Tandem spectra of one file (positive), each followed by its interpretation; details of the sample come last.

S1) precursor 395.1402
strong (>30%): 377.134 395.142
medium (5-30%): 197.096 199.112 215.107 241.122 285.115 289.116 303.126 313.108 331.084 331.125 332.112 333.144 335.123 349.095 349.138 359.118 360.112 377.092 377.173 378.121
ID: Mass differences fit CH2O2 + H2O to 331.125. No confident formula. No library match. RT = 2.2 min

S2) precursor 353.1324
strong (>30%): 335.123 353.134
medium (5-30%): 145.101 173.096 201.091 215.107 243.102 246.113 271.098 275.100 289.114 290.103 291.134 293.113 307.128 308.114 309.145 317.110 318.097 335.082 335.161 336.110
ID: Probably not a sample metabolite as such: calcium adduct ion, CaC11H27N3O5S+. RT = 2.2 min

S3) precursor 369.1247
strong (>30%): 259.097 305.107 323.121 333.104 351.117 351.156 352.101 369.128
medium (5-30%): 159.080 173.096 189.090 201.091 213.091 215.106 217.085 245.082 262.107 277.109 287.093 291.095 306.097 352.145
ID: Mass differences fit 2 H2O to 333.104. No confident formula. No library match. RT = 2.2 min

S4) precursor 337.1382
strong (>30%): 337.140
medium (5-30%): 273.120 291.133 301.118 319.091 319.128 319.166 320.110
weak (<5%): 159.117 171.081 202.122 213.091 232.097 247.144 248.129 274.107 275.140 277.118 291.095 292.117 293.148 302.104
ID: Tentative composition C16H21N2O6+. RT = 2.2 min.
Peak assignments: m/z 159.117 C12H15+; m/z 171.081 C12H11O+; m/z 202.122 C13H16NO+; m/z 213.091 C14H13O2+; m/z 232.097 C13H14NO3+; m/z 247.144 C14H19N2O2+; m/z 248.129 C14H18NO3+; m/z 273.120 C12H19NO6+•; m/z 274.107 C15H16NO4+; m/z 275.140 C15H19N2O3+; m/z 277.118 C14H17N2O4+; m/z 291.133 C15H19N2O4+; m/z 292.117 C15H18NO5+; m/z 301.118 C16H17N2O4+; m/z 319.128 C16H19N2O5+; m/z 337.140 C16H21N2O6+ precursor

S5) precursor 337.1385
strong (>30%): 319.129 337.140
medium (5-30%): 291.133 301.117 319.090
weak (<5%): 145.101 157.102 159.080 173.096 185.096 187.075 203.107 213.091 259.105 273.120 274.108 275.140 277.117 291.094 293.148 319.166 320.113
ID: Tentative composition C16H21N2O6+. RT = 2.2 min.
Peak assignments: m/z 145.101 C11H13+; m/z 157.102 C12H13+; m/z 159.080 C11H11O+; m/z 173.096 C12H13O+; m/z 185.096 C13H13O+; m/z 187.075 C12H11O2+; m/z 203.107 C13H15O2+; m/z 213.091 C14H13O2+; m/z 273.120 C12H19NO6+•; m/z 274.108 C15H16NO4+; m/z 275.140 C15H19N2O3+; m/z 291.133 C15H19N2O4+; m/z 319.129 C16H19N2O5+; m/z 320.113 C16H18NO6+; m/z 337.140 C16H21N2O6+ precursor

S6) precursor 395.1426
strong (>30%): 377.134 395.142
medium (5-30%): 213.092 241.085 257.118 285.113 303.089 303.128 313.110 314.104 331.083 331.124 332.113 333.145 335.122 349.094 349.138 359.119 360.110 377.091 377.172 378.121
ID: Mass differences fit CH2O2 to 349.138, C2H4O2 to 335.122. No confident formula. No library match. RT = 2.2 min

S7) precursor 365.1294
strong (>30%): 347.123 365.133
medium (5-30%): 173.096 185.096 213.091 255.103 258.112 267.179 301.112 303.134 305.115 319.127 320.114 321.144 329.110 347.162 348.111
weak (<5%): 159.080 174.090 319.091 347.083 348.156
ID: No confident formula. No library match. RT = 2.2 min

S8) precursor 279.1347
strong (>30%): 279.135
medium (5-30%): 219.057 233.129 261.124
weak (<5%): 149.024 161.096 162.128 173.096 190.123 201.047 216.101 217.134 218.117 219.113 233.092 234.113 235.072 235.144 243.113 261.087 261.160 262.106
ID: Tentative composition C14H19N2O4+. A better scan would help confirm this. RT = 2.2 min.
Peak assignments: m/z 149.024 C8H5O3+; m/z 161.096 C11H13O+; m/z 162.128 C11H16N+; m/z 173.096 C12H13O+; m/z 190.123 C12H16NO+; m/z 216.101 C13H14NO2+; m/z 217.134 C13H17N2O+; m/z 218.117 C13H16NO2+; m/z 219.113 C12H15N2O2+; m/z 233.092 C12H13N2O3+; m/z 233.129 C13H17N2O2+; m/z 234.113 C13H16NO3+; m/z 235.072 C11H11N2O4+; m/z 235.144 C13H19N2O2+; m/z 243.113 C14H15N2O2+; m/z 261.124 C14H17N2O3+; m/z 279.135 C14H19N2O4+ precursor

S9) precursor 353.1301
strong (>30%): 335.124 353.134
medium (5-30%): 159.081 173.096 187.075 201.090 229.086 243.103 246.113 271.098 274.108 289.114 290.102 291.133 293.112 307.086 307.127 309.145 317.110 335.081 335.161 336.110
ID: Probably not a sample metabolite as such: calcium adduct ion, CaC16H26N2O2Cl+. RT = 2.2 min

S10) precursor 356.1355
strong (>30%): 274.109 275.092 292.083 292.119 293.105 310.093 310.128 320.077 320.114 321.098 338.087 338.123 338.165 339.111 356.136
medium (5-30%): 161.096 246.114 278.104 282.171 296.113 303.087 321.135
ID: Tentative composition C16H22NO8+. RT = 2.2 min

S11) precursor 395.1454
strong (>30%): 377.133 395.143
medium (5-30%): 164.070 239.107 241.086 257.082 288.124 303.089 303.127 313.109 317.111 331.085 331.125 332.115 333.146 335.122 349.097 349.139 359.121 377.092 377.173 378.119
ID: Tentative composition C18H23N2O8+. A better scan would help confirm this. RT = 2.2 min.
Peak assignments: m/z 164.070 C9H10NO2+; m/z 239.107 C16H15O2+; m/z 241.086 C15H13O3+; m/z 257.082 C15H13O4+; m/z 288.124 C16H18NO4+; m/z 317.111 C13H19NO8+•; m/z 331.125 C14H21NO8+•; m/z 349.139 C17H21N2O6+; m/z 377.133 C18H21N2O7+; m/z 378.119 C18H20NO8+; m/z 395.143 C18H23N2O8+ precursor

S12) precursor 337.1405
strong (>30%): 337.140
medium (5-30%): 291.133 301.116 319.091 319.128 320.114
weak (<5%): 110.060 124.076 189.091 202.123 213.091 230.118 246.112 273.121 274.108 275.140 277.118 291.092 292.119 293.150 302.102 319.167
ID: Tentative composition C16H21N2O6+. RT = 2.2 min.
Peak assignments: m/z 110.060 C6H8NO+; m/z 124.076 C7H10NO+; m/z 189.091 C12H13O2+; m/z 202.123 C13H16NO+; m/z 213.091 C14H13O2+; m/z 230.118 C14H16NO2+; m/z 246.112 C14H16NO3+; m/z 273.121 C12H19NO6+•; m/z 274.108 C15H16NO4+; m/z 275.140 C15H19N2O3+; m/z 277.118 C14H17N2O4+; m/z 292.119 C15H18NO5+; m/z 293.150 C15H21N2O4+; m/z 302.102 C16H16NO5+; m/z 319.128 C16H19N2O5+; m/z 320.114 C16H18NO6+; m/z 337.140 C16H21N2O6+ precursor

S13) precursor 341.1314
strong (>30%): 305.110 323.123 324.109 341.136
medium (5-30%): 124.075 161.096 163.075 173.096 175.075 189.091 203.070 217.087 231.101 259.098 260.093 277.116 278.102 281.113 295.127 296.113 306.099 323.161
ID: Mass differences fit 2 H2O to 305.110, CH2O2 to 295.127, CH2O2 + H2O to 277.116. By mass alone: 124.075 C7H10NO+. No confident formula. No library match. RT = 2.2 min

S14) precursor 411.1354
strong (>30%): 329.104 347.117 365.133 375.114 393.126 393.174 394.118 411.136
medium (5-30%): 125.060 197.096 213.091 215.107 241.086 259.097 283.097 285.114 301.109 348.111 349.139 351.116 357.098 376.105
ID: Mass differences fit H2O to 393.126, 2 H2O to 375.114. By mass alone: 125.060 C7H9O2+. No confident formula. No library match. RT = 2.2 min

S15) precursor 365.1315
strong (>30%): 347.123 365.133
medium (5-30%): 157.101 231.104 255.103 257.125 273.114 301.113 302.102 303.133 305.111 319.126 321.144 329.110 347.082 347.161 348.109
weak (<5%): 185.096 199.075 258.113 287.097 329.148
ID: The ion is C15H22N2NaO7+. This ion alone may not settle the call. RT = 2.2 min

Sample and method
Source given for the study: environmental samples
Mass spectrometer: Q Exactive
Preparation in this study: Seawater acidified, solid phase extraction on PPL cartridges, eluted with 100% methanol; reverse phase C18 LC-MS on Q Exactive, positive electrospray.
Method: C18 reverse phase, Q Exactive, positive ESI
Extract: solid phase extraction (PPL), methanol
Material: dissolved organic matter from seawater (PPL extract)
Dataset: Lab ETNP 2017 and 2018
